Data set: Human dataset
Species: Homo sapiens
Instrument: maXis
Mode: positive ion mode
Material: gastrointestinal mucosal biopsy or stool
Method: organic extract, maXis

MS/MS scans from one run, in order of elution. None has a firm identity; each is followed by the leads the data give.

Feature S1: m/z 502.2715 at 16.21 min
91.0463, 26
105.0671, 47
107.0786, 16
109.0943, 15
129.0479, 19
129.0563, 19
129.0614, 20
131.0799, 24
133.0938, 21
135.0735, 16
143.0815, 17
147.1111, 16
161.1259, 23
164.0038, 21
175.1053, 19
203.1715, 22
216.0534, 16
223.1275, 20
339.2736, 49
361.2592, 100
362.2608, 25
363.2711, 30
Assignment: Small ions: 147.1111 C6H15N2O2+, 131.0799 C5H11N2O2+. No formula scored well. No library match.

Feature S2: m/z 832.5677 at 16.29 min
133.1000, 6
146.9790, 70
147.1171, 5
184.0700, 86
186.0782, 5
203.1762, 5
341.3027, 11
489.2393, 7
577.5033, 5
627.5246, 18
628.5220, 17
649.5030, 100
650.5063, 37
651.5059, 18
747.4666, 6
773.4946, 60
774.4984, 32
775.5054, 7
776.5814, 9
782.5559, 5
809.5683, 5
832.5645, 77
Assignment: Neutral losses: C3H9N to 773.4946. Small ions: 147.1171 C11H15+. No formula scored well. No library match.

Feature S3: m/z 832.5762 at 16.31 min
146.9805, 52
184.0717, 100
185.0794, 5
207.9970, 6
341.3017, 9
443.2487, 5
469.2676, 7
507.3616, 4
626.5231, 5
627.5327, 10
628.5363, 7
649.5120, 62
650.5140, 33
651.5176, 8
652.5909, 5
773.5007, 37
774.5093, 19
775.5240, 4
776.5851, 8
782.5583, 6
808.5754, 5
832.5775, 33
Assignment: Tentative composition C46H84NNaO8P+. Class: Glycerophospholipids. Confidence 0.61.
Annotated peaks: 146.9805 C2H5NaO4P+ | 207.9970 C3H8NNaO6P+ | 341.3017 C21H41O3+ | 773.5007 C43H75NaO8P+ | 775.5240 C43H77NaO8P+ | 832.5775 precursor

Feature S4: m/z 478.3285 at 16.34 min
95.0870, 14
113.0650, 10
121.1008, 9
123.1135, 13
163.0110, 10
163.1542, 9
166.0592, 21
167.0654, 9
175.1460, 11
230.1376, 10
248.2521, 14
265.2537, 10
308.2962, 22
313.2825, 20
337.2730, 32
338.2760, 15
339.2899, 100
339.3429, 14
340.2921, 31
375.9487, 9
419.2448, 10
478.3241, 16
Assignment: Tentative composition C24H49NO6P+. This spectrum alone may not be enough to confirm it. Confidence 0.66.
Annotated peaks: 121.1008 C9H13+ | 175.1460 C13H19+ | 265.2537 C18H33O+ | 308.2962 C20H38NO+ | 337.2730 C21H37O3+ | 339.2899 C21H39O3+ | 478.3241 precursor
Chance of each structure for C24H50NO7P [M+H-H2O]+: CCCCCCCCCCCCCCCCCC(=O)OCC(O)COP(=O)(O)OCCNC, p=0.16 | other, p=0.84

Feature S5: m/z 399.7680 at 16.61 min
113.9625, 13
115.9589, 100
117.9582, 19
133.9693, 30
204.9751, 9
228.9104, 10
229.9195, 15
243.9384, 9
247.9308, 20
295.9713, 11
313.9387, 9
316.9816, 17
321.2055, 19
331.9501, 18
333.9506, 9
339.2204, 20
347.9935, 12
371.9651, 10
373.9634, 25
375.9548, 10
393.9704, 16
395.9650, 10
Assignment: Reads as inorganic or metal-containing ion. This scan alone may not settle the call. Confidence 0.78.

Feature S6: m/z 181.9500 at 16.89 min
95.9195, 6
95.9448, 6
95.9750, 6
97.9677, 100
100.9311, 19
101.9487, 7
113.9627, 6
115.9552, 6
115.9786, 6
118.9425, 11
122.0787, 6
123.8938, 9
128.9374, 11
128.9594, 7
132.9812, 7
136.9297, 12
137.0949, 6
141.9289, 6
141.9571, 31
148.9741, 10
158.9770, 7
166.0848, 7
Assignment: Reads as inorganic or metal-containing ion. This scan alone may not settle the call. Confidence 0.78.
